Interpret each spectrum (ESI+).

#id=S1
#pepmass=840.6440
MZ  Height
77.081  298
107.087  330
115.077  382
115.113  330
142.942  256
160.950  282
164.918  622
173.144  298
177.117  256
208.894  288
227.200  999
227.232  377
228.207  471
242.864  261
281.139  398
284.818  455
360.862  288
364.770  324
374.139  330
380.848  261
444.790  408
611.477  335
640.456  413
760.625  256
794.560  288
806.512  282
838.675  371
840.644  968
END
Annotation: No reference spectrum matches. No formula scored well. Fragments with one fitting formula: 115.113 C7H15O+, 115.077 C6H11O2+, 107.087 C8H11+. Observed at 9.3 min.

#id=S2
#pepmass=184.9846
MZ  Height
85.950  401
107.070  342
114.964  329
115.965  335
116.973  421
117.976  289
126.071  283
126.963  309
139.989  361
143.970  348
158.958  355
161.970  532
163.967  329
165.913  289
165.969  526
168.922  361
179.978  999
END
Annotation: Likely inorganic or metal-containing ion. A better scan would help confirm this. Confidence 0.78. Observed at 9.4 min.

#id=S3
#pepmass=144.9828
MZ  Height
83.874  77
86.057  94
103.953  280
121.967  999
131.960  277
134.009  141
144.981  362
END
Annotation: Likely inorganic or metal-containing ion. Confidence 0.80. Observed at 9.5 min.

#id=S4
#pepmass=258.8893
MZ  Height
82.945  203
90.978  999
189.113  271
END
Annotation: Likely inorganic or metal-containing ion. A better scan would help confirm this. Confidence 0.77. Observed at 9.5 min.

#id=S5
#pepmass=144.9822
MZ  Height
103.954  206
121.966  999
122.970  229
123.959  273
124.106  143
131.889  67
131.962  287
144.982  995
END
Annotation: Ion formula probably C5H2N2NaS+. A better scan would help confirm this. Much of the strong signal is not assigned to this ion. Observed at 9.6 min.

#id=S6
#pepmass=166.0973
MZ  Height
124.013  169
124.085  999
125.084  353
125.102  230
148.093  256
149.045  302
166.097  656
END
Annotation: Ion formula C8H12N3O+; adduct and structure open. A better scan would help confirm this. Confidence 0.94. Observed at 9.6 min.
Annotated peaks: m/z 124.085 C6H10N3+ loss of C2H2O; m/z 166.097 C8H12N3O+ (precursor)

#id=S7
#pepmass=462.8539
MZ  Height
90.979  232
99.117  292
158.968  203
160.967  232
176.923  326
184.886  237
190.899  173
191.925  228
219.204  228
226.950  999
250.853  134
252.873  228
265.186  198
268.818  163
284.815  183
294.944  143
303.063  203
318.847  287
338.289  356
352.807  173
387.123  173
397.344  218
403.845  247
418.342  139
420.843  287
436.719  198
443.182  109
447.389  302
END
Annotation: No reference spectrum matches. No formula scored well. Neutral losses: C2H2O to 420.843. Fragments with one fitting formula: 99.117 C7H15+. Observed at 9.7 min.

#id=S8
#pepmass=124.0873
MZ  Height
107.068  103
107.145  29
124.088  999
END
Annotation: Ion formula C6H10N3+; adduct and structure open. A better scan would help confirm this. Observed at 9.7 min.

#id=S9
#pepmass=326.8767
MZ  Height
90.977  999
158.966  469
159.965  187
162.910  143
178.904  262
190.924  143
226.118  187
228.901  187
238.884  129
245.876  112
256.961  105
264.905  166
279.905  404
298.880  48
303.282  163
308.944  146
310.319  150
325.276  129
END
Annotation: Likely inorganic or metal-containing ion. A better scan would help confirm this. Confidence 0.77. Observed at 9.8 min.

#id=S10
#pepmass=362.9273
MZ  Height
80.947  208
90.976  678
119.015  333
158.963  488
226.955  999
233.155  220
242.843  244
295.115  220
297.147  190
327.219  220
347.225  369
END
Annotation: Likely inorganic or metal-containing ion. A better scan would help confirm this. Confidence 0.77. Observed at 9.8 min.

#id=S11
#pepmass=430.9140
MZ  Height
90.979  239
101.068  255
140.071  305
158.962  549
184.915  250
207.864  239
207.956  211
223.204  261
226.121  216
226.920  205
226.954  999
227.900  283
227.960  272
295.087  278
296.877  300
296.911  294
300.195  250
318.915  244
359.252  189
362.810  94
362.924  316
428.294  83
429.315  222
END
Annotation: Likely inorganic or metal-containing ion. A better scan would help confirm this. Confidence 0.73. Observed at 9.8 min.

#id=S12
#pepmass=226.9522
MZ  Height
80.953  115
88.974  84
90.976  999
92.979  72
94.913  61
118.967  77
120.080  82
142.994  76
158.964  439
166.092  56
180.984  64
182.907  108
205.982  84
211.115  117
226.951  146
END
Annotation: Likely inorganic or metal-containing ion. Confidence 0.80. Observed at 9.8 min.

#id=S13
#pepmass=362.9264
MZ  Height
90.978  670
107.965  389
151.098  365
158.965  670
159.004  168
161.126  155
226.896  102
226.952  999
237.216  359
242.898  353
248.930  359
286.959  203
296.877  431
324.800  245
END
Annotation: Likely inorganic or metal-containing ion. A better scan would help confirm this. Confidence 0.78. Observed at 9.8 min.

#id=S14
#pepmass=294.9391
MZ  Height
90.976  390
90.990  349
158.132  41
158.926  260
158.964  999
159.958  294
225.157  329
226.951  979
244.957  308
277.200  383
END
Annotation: Likely inorganic or metal-containing ion. A better scan would help confirm this. Confidence 0.78. Observed at 9.8 min.

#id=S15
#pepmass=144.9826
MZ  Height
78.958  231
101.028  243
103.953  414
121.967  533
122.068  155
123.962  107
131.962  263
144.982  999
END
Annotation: Reads as iron adduct ion (FeC3H7NO2+). Confidence 0.95. Observed at 9.8 min.

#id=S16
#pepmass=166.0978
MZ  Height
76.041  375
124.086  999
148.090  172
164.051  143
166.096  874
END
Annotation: Ion formula probably C8H12N3O+. Confidence 0.64. Observed at 9.9 min.
Annotated peaks: m/z 124.086 C6H10N3+ loss of C2H2O; m/z 166.096 C8H12N3O+ (precursor)
Possible structures for C8H11N3O [M+H]+ (probability): 5% CC(=O)Nc1cc(C)cc(N)n1 (in silico); 3% CC(=O)Nc1ccc(C)c(N)n1 (in silico); 3% CC(=O)Nc1nc(N)ccc1C (in silico); 89% something else

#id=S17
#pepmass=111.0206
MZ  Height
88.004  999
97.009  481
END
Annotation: Ion formula probably C2H8O3P+. A better scan would help confirm this. Observed at 9.9 min.

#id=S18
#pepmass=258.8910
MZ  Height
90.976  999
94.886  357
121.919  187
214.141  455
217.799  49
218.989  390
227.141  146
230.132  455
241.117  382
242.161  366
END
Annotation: Likely inorganic or metal-containing ion. A better scan would help confirm this. Confidence 0.78. Observed at 9.9 min.

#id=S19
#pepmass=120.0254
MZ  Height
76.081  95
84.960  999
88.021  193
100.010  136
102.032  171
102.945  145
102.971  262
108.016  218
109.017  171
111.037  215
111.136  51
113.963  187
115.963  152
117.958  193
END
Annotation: Likely inorganic or metal-containing ion. A better scan would help confirm this. Confidence 0.78. Observed at 10.0 min.

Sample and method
Sample origin: Homo sapiens
Acquired on: maXis
Method: C18 positive ESI, maXis Q-TOF
Treatment: personal products resumed
Material: skin swab, Face
Clinical group: healthy
Time: week 9
Title: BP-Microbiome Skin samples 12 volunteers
